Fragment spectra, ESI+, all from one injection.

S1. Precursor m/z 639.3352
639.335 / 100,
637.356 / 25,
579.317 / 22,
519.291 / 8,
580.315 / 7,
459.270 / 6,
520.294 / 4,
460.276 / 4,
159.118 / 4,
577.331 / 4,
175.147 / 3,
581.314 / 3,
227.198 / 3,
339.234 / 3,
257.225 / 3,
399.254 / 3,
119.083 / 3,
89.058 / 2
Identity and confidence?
Ion formula probably C31H52NaO12+. A better scan would help confirm this. (p = 0.79). It comes off at 389 s.
Peaks: 175.147 C13H19+; 257.225 C19H29+; 459.270 C25H40NaO6+; 460.276 C25H41NaO6+•; 577.331 C30H50NaO9+ loss of CH2O3; 579.317 C31H47O10+ loss of H5NaO2; 639.335 C31H52NaO12+ (precursor)

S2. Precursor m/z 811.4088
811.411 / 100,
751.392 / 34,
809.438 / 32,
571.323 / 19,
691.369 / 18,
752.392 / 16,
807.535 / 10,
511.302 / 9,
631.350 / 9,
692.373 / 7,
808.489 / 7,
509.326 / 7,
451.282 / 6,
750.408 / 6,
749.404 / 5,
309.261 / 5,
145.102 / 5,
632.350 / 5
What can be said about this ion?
Ion formula probably C39H64NaO16+. A better scan would help confirm this. (p = 0.81). It comes off at 390 s.
Peaks: 451.282 C27H40NaO4+; 511.302 C29H44NaO6+; 571.323 C31H48NaO8+; 631.350 C28H55O15+; 632.350 C33H53NaO10+•; 749.404 C38H62NaO13+ loss of CH2O3; 751.392 C39H59O14+ loss of H5NaO2; 811.411 C39H64NaO16+ (precursor)

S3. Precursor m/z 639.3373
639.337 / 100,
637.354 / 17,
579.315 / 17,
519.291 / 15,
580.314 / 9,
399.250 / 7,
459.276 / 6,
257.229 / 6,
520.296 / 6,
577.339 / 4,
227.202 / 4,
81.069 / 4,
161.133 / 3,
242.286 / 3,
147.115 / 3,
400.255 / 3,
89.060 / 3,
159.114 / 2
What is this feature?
Ion formula probably C31H52NaO12+. A better scan would help confirm this. (p = 0.81). It comes off at 389 s.
Peaks: 81.069 C6H9+; 89.060 C4H9O2+; 161.133 C12H17+; 399.250 C23H36NaO4+; 519.291 C27H44NaO8+; 639.337 C31H52NaO12+ (precursor)

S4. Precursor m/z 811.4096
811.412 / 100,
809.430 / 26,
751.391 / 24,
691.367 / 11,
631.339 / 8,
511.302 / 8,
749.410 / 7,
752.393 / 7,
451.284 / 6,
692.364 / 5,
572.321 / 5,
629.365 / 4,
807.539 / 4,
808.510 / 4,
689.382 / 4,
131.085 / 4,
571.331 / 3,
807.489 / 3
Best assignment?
Ion formula probably C41H63O16+. A better scan would help confirm this. (p = 0.78). It comes off at 389 s.
Peaks: 131.085 C10H11+; 451.284 C29H39O4+; 511.302 C31H43O6+; 571.331 C26H51O13+; 572.321 C29H48O11+•; 629.365 C36H53O9+; 691.367 C37H55O12+; 692.364 C33H56O15+•; 749.410 C40H61O13+ loss of CH2O3; 751.391 C39H59O14+ loss of C2H4O2; 811.412 C41H63O16+ (precursor)
Possible structures for C41H62O16 [M+H]+ (probability): CCOCC1C2(C)CCC3C(C)(C(OC(C)=O)C(OC(C)=O)C4(C)C3(O)CC(C)C3OC34C(=O)OC)C2C(OC(C)=O)C(OC(C)=O)C1(COC)C(C)OC(C)=O: 8%; CCOCC1(C(C)OC(C)=O)C(OC(C)=O)C(OC(C)=O)C2C(C)(CCC3C2(C)C(OC(C)=O)C(OC(C)=O)C2(C)C3(O)CC(C)C3OC32C(=O)OC)C1COC: 7%; other: 85%

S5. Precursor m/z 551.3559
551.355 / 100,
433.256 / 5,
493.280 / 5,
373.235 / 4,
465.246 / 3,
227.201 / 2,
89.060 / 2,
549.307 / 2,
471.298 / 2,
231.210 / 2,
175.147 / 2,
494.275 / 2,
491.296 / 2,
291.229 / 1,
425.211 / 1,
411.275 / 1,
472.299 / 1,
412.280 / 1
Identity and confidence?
Ion formula probably C29H52NaO8+. This ion alone may not settle the call. (p = 0.87). It comes off at 385 s.
Peaks: 227.201 C14H27O2+; 231.210 C17H27+; 291.229 C17H32NaO2+; 373.235 C21H34NaO4+; 411.275 C23H39O6+; 433.256 C23H38NaO6+; 465.246 C23H38NaO8+ loss of C6H14; 491.296 C26H44NaO7+ loss of C3H8O

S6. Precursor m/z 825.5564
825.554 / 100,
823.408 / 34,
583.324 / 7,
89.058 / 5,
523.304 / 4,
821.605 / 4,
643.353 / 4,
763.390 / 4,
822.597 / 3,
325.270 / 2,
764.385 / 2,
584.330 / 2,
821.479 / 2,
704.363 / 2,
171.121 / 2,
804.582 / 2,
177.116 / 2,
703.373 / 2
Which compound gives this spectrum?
Ion formula probably C40H82NaO15+. This ion alone may not settle the call. It comes off at 390 s.

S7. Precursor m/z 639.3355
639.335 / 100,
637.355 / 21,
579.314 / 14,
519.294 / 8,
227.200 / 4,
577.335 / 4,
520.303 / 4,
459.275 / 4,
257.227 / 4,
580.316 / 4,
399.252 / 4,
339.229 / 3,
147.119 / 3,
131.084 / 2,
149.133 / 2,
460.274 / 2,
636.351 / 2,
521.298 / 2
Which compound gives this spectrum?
Ion formula probably C31H52NaO12+. A better scan would help confirm this. (p = 0.79). It comes off at 390 s.
Peaks: 149.133 C11H17+; 227.200 C14H27O2+; 257.227 C19H29+; 520.303 C29H44O8+•; 577.335 C30H50NaO9+ loss of CH2O3; 639.335 C31H52NaO12+ (precursor)

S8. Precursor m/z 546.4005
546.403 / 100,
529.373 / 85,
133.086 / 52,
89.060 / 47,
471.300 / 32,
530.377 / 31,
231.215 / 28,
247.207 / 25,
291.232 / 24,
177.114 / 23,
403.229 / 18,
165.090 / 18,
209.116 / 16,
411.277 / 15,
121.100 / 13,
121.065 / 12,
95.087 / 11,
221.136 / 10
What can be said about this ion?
Precursor loses NH3 to 529.373. Small ions: 133.086 C6H13O3+, 121.100 C9H13+, 121.065 C8H9O+, 89.060 C4H9O2+. Formula: undetermined. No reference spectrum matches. It comes off at 386 s.

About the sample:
Species: Homo sapiens
Instrument: maXis
Study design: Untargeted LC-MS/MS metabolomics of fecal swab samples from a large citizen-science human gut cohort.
Material: feces
Extract: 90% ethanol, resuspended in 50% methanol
Title: AmericanGut3K dataset
Repository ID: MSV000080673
